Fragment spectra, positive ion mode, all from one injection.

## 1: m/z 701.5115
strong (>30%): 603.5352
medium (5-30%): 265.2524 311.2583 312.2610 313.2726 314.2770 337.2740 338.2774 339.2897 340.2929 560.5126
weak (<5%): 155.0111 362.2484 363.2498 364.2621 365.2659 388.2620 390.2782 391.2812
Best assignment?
Likely formula C39H73O8P ([M+H]+, ion C39H74O8P+). RT 1106 s.
Fragment ions: 155.0111: C3H8O5P+ | 265.2524: C18H33O+ | 311.2583: C19H35O3+ | 313.2726: C19H37O3+ | 337.2740: C21H37O3+ | 339.2897: C21H39O3+ | 603.5352: C39H71O4+

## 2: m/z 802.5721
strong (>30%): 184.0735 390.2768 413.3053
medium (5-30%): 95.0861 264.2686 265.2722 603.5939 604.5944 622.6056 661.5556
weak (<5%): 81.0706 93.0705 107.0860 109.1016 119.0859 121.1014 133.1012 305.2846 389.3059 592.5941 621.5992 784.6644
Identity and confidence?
Best ion formula, uncertain: C47H81NO7P+. A better scan would help confirm this. RT 1106 s.
Fragment ions: 81.0706: C6H9+ | 93.0705: C7H9+ | 95.0861: C7H11+ | 121.1014: C9H13+ | 264.2686: C18H34N+ | 390.2768: C20H41NO4P+ | 413.3053: C27H41O3+ | 661.5556: C45H73O3+

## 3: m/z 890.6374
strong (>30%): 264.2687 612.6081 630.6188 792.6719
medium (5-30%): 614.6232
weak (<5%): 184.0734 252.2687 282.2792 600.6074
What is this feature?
Likely the lipid SHexCer 42:2;O2 (C48H91NO11S, [M+H]+). RT 1108 s.
Fragment ions: 264.2687: C18H34N+ | 282.2792: C18H36NO+ | 600.6074: C41H78NO+ | 612.6081: C42H78NO+ | 614.6232: C42H80NO+ | 630.6188: C42H80NO2+ | 792.6719: C48H90NO7+

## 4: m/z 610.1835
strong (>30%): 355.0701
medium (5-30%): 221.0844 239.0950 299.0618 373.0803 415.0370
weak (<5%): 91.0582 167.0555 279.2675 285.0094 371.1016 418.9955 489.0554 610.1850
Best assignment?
Reads as siloxane background ion. RT 1109 s.

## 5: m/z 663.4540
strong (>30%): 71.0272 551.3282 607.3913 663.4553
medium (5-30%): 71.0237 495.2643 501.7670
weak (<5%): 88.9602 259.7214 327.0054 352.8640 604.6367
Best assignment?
Likely Tris(2,4-di-tert-butylphenyl)phosphate, CC(C)(C)c1ccc(OP(=O)(Oc2ccc(C(C)(C)C)cc2C(C)(C)C)Oc2ccc(C(C)(C)C)cc2C(C)(C)C)c(C(C)(C)C)c1 (C42H63O4P, [M+H]+). Class: Organic phosphoric acids and derivatives. RT 1110 s.
Fragment ions: 495.2643: C30H40O4P+ | 551.3282: C34H48O4P+ | 607.3913: C38H56O4P+ | 663.4553: C42H64O4P+ (precursor)
Ranked candidates for C42H63O4P [M+H]+: Tris(2,4-di-tert-butylphenyl)phosphate, CC(C)(C)c1ccc(OP(=O)(Oc2ccc(C(C)(C)C)cc2C(C)(C)C)Oc2ccc(C(C)(C)C)cc2C(C)(C)C)c(C(C)(C)C)c1 (0.74) | none of these (0.26)

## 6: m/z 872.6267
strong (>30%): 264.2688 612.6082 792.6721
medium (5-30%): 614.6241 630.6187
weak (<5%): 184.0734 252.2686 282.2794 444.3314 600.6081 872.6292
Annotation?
Best ion formula, uncertain: C48H90NO10S+. RT 1111 s.
Fragment ions: 264.2688: C18H34N+ | 600.6081: C41H78NO+ | 612.6082: C42H78NO+ | 614.6241: C42H80NO+ | 630.6187: C42H80NO2+ | 792.6721: C48H90NO7+ | 872.6292: C48H90NO10S+ (precursor)

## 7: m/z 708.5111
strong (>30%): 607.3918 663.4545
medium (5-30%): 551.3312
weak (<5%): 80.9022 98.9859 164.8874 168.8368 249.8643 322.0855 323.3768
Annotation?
Mass differences fit C2H7N to 663.4545. Formula candidates: C44H71NO4P+ (74% of fragment height). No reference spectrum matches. RT 1112 s.

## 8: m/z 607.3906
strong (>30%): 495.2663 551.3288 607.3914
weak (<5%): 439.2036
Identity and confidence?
Likely formula C38H55O4P ([M+H]+, ion C38H56O4P+). A better scan would help confirm this. RT 1115 s.
Fragment ions: 439.2036: C26H32O4P+ | 495.2663: C30H40O4P+ | 551.3288: C34H48O4P+ | 607.3914: C38H56O4P+ (precursor)
Ranked candidates for C38H55O4P [M+H]+: CC(C)(C)c1ccc(OP(=O)(Oc2ccc(C(C)(C)C)cc2C(C)(C)C)Oc2ccc(C(C)(C)C)cc2C(C)(C)C)cc1 (in silico) (0.13) | (2-tert-butylphenyl) bis(2,4-ditert-butylphenyl) phosphate, CC(C)(C)c1ccc(OP(=O)(Oc2ccccc2C(C)(C)C)Oc2ccc(C(C)(C)C)cc2C(C)(C)C)c(C(C)(C)C)c1 (0.13) | none of these (0.74)

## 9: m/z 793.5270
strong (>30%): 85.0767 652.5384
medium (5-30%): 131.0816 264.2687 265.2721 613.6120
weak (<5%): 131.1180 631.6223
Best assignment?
Low-mass fragments fit 131.0816 C5H11N2O2+, 85.0767 C4H9N2+. Formula: undetermined. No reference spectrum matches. RT 1115 s.

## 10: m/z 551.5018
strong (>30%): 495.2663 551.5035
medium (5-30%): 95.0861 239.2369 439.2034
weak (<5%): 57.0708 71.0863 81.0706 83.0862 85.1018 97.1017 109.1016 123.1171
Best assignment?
Best ion formula, uncertain: C35H67O4+. A better scan would help confirm this. Some main peaks are unassigned, so the spectrum may be mixed. RT 1118 s.

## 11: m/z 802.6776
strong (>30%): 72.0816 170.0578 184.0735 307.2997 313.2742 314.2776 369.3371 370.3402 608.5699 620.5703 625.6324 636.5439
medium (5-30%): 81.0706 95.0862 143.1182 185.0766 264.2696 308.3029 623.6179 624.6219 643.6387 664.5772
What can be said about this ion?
Low-mass fragments fit 143.1182 C7H15N2O+, 95.0862 C7H11+, 81.0706 C6H9+. Formula: undetermined. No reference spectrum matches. RT 1118 s.

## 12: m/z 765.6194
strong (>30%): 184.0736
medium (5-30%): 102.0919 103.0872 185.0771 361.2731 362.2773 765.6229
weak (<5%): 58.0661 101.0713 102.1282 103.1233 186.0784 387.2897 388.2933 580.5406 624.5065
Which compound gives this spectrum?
Low-mass fragments fit 103.0872 C4H11N2O+, 102.0919 C5H12NO+. Formula: undetermined. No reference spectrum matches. RT 1118 s.

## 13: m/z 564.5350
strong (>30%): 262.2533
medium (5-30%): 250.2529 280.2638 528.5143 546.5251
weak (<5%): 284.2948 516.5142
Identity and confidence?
Tentatively the lipid Cer 36:2;O2 (C36H69NO3, [M+H]+). RT 1119 s.
Fragment ions: 250.2529: C17H32N+ | 262.2533: C18H32N+ | 280.2638: C18H34NO+ | 528.5143: C36H66NO+ | 546.5251: C36H68NO2+

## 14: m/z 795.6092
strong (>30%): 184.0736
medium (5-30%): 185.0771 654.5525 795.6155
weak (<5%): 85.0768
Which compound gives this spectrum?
Likely the lipid PC O-38:5 (C46H84NO7P, [M+H]+). The selected precursor is its M+1 isotope peak. RT 1119 s.

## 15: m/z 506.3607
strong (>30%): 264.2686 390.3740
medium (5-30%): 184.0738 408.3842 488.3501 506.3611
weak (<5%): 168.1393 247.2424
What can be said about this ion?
Likely the lipid CerP 26:1;O2 (C26H52NO6P, [M+H]+). RT 1119 s.
Fragment ions: 264.2686: C18H34N+ | 408.3842: C26H50NO2+ | 488.3501: C26H51NO5P+ | 506.3611: C26H53NO6P+ (precursor)

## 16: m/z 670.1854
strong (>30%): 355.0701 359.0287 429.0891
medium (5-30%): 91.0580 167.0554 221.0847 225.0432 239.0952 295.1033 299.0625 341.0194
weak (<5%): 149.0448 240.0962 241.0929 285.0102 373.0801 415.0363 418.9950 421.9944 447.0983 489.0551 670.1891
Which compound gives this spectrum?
Reads as siloxane background ion. RT 1119 s.

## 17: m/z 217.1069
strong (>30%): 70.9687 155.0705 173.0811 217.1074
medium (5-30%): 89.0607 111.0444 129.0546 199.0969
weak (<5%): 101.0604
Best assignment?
[M+H]+ of C10H16O5; best candidate, uncertain: Lactone G (AA-DEG), O=C1CCCCC(=O)OCCOCCO1. A better scan would help confirm this. RT 1120 s.
Fragment ions: 89.0607: C4H9O2+ | 101.0604: C5H9O2+ | 111.0444: C6H7O2+ | 129.0546: C6H9O3+ | 155.0705: C8H11O3+ | 173.0811: C8H13O4+ | 199.0969: C10H15O4+ | 217.1074: C10H17O5+ (precursor)
Ranked candidates for C10H16O5 [M+H]+: Lactone G (AA-DEG), O=C1CCCCC(=O)OCCOCCO1 (0.57) | none of these (0.43)

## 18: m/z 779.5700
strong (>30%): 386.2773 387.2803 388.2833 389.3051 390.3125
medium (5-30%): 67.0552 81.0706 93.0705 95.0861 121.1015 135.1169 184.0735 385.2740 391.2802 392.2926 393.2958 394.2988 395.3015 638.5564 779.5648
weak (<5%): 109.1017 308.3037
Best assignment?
Best ion formula, uncertain: C44H80N2O7P+. RT 1121 s.
Fragment ions: 67.0552: C5H7+ | 81.0706: C6H9+ | 93.0705: C7H9+ | 95.0861: C7H11+ | 109.1017: C8H13+ | 121.1015: C9H13+ | 135.1169: C10H15+ | 385.2740: C25H37O3+ | 389.3051: C25H41O3+ | 390.3125: C21H45NO3P+ | 392.2926: C20H43NO4P+ | 779.5648: C44H80N2O7P+ (precursor)

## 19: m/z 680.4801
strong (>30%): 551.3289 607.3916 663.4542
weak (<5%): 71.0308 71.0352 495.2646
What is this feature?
Likely Tris(2,4-di-tert-butylphenyl)phosphate, CC(C)(C)c1ccc(OP(=O)(Oc2ccc(C(C)(C)C)cc2C(C)(C)C)Oc2ccc(C(C)(C)C)cc2C(C)(C)C)c(C(C)(C)C)c1 or a close isomer (C42H63O4P, [M+NH4]+). RT 1121 s.
Fragment ions: 551.3289: C34H48O4P+ | 607.3916: C38H56O4P+ | 663.4542: C42H64O4P+
Ranked candidates for C42H63O4P [M+NH4]+: Tris(2,4-di-tert-butylphenyl)phosphate, CC(C)(C)c1ccc(OP(=O)(Oc2ccc(C(C)(C)C)cc2C(C)(C)C)Oc2ccc(C(C)(C)C)cc2C(C)(C)C)c(C(C)(C)C)c1 (0.40) | tris(3,5-ditert-butylphenyl) phosphate, CC(C)(C)c1cc(OP(=O)(Oc2cc(C(C)(C)C)cc(C(C)(C)C)c2)Oc2cc(C(C)(C)C)cc(C(C)(C)C)c2)cc(C(C)(C)C)c1 (0.04) | none of these (0.56)

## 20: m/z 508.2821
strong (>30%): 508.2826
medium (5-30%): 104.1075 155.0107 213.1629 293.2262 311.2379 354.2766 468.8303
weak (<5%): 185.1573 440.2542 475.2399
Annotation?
Best ion formula, uncertain: C27H43NO6P+. Another ion of the same compound would help confirm this. RT 1123 s.
Fragment ions: 104.1075: C5H14NO+ | 155.0107: C3H8O5P+ | 293.2262: C22H29+ | 311.2379: C22H31O+ | 508.2826: C27H43NO6P+ (precursor)

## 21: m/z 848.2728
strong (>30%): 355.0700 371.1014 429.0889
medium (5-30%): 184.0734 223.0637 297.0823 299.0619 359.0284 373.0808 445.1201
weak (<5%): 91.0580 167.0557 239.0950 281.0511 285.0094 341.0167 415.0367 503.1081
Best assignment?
Reads as siloxane background ion. RT 1125 s.

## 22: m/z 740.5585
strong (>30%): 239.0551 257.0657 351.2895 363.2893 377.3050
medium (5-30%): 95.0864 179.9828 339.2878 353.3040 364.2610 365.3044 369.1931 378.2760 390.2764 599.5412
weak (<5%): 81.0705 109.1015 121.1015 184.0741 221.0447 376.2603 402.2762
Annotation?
Likely formula C42H78NO7P ([M+H]+, ion C42H79NO7P+). RT 1129 s.
Fragment ions: 95.0864: C7H11+ | 351.2895: C22H39O3+ | 353.3040: C22H41O3+ | 363.2893: C23H39O3+ | 364.2610: C18H39NO4P+ | 365.3044: C23H41O3+ | 377.3050: C24H41O3+ | 378.2760: C19H41NO4P+ | 390.2764: C20H41NO4P+ | 599.5412: C40H71O3+

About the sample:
Species: Mus musculus
Instrument: Q Exactive
Study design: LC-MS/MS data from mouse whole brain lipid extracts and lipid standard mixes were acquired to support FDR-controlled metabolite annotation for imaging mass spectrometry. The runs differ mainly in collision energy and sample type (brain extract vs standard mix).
Extract: chloroform lipid extract, 3x diluted
Material: whole brain
Genotype: wild type
Study: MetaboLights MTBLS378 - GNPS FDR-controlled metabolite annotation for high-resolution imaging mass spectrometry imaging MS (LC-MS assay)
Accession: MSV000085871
